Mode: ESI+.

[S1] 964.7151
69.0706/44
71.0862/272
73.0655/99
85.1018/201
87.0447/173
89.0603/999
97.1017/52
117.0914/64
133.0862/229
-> Fragments with one fitting formula: 117.0914 C6H13O2+, 97.1017 C7H13+, 89.0603 C4H9O2+, 87.0447 C4H7O2+, 85.1018 C6H13+. Commonly read as 89.0603 (polyethylene glycol unit), though other structures fit. Retention 482 s.

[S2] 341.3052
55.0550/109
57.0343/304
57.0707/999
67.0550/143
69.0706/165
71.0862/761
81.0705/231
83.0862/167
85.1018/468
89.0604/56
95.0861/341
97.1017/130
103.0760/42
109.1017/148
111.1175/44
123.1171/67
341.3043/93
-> Fragments with one fitting formula: 123.1171 C9H15+, 109.1017 C8H13+, 97.1017 C7H13+, 95.0861 C7H11+, 85.1018 C6H13+, 83.0862 C6H11+, 81.0705 C6H9+. Retention 482 s.

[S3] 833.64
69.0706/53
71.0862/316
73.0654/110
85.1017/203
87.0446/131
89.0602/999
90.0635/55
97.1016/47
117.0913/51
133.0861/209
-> [M+NH4]+ of C42H86O14; a weak lead is CCCCCCCCCCCCCCCCOCCOCCOCCOCCOCCOCCOCCOCCOCCOCCOCCOCCOCCO or something close to it. Class: Organooxygen compounds. The selected precursor is its M+1 isotope peak. Retention 485 s.

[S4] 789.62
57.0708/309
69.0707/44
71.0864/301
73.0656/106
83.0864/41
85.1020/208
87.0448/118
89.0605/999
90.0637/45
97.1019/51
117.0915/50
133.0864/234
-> Fragments with one fitting formula: 117.0915 C6H13O2+. Retention 486 s.

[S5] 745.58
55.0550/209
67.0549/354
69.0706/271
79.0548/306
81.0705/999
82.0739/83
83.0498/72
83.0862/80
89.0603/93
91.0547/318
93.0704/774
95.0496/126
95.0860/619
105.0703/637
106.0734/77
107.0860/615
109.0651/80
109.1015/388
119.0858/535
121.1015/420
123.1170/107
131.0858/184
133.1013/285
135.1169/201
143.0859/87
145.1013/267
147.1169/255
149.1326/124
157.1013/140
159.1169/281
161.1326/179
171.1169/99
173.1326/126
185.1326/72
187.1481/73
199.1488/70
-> Fragments with one fitting formula: 173.1326 C13H17+, 171.1169 C13H15+, 161.1326 C12H17+, 159.1169 C12H15+, 157.1013 C12H13+, 149.1326 C11H17+, 147.1169 C11H15+, 145.1013 C11H13+, 143.0859 C11H11+, 135.1169 C10H15+, 131.0858 C10H11+, 123.1170 C9H15+, 119.0858 C9H11+, 109.1015 C8H13+, 109.0651 C7H9O+, 107.0860 C8H11+, 105.0703 C8H9+, 95.0860 C7H11+, 95.0496 C6H7O+, 93.0704 C7H9+, 91.0547 C7H7+, 89.0603 C4H9O2+, 83.0862 C6H11+, 83.0498 C5H7O+, 81.0705 C6H9+, 79.0548 C6H7+. Commonly read as 91.0547 (benzyl or tropylium), though other structures fit. Retention 477 s.

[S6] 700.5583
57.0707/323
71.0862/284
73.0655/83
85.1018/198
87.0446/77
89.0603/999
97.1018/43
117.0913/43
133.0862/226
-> Fragments with one fitting formula: 89.0603 C4H9O2+, 87.0446 C4H7O2+, 85.1018 C6H13+. Commonly read as 89.0603 (polyethylene glycol unit), though other structures fit. Retention 487 s.

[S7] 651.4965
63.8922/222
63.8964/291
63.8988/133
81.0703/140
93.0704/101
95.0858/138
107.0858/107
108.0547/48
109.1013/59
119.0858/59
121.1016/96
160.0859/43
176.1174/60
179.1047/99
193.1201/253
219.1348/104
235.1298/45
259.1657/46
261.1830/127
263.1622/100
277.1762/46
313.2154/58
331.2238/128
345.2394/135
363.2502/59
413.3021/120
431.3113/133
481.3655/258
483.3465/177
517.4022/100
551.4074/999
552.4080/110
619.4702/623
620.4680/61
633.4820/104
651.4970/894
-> Fragments with one fitting formula: 119.0858 C9H11+, 109.1013 C8H13+, 107.0858 C8H11+, 95.0858 C7H11+, 93.0704 C7H9+, 81.0703 C6H9+. Retention 481 s.

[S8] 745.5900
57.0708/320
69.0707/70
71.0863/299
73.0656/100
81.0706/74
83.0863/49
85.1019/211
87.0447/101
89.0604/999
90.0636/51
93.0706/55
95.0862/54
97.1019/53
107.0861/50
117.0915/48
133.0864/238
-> Fragments with one fitting formula: 95.0862 C7H11+. Retention 486 s.

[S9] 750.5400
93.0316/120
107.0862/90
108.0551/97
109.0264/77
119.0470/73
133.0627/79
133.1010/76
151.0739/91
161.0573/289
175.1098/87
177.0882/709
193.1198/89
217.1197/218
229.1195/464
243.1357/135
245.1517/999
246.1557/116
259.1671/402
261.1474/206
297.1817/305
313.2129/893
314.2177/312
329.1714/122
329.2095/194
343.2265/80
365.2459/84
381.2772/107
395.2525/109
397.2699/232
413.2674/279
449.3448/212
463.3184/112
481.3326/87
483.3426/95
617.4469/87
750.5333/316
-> No confident match or formula. Retention 477 s.

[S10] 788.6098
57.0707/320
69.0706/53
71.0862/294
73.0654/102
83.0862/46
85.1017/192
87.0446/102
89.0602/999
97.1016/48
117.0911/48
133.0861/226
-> Fragments with one fitting formula: 89.0602 C4H9O2+, 87.0446 C4H7O2+, 85.1017 C6H13+. Commonly read as 89.0602 (polyethylene glycol unit), though other structures fit. Retention 485 s.

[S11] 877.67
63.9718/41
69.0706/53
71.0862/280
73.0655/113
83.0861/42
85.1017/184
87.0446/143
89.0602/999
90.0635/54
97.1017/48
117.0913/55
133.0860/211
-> Fragments with one fitting formula: 117.0913 C6H13O2+, 89.0602 C4H9O2+, 87.0446 C4H7O2+, 85.1017 C6H13+. Commonly read as 89.0602 (polyethylene glycol unit), though other structures fit. Retention 484 s.

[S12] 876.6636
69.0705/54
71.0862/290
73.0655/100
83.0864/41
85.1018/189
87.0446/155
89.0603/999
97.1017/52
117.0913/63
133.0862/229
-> Fragments with one fitting formula: 117.0913 C6H13O2+, 97.1017 C7H13+, 89.0603 C4H9O2+, 87.0446 C4H7O2+, 85.1018 C6H13+. Commonly read as 89.0603 (polyethylene glycol unit), though other structures fit. Retention 484 s.

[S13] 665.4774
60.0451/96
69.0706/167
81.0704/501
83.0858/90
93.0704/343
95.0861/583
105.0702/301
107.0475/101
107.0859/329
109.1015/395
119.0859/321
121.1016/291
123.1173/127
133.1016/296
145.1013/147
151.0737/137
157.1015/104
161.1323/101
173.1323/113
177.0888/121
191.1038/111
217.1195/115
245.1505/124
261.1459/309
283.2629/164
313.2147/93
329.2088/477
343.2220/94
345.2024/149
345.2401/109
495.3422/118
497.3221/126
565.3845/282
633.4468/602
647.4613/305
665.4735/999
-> Fragments with one fitting formula: 173.1323 C13H17+, 161.1323 C12H17+, 157.1015 C12H13+, 145.1013 C11H13+, 123.1173 C9H15+, 119.0859 C9H11+, 109.1015 C8H13+, 107.0859 C8H11+, 105.0702 C8H9+, 95.0861 C7H11+, 93.0704 C7H9+, 83.0858 C6H11+, 81.0704 C6H9+. Retention 476 s.

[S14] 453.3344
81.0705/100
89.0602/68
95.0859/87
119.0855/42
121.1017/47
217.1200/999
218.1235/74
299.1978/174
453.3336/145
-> Fragments with one fitting formula: 95.0859 C7H11+, 89.0602 C4H9O2+, 81.0705 C6H9+. Retention 476 s.

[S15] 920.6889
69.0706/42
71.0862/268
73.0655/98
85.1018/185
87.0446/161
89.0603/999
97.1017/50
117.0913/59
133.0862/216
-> Fragments with one fitting formula: 117.0913 C6H13O2+, 89.0603 C4H9O2+, 87.0446 C4H7O2+, 85.1018 C6H13+. Commonly read as 89.0603 (polyethylene glycol unit), though other structures fit. Retention 483 s.

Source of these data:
Source: Euphorbiaceae
Mass spectrometer: Q-Exactive Plus
Preparation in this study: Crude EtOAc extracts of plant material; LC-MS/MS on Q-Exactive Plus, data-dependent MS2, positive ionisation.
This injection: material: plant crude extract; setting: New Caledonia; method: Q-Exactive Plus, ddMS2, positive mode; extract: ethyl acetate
Dataset: New Caledonian Euphorbiaceae part2
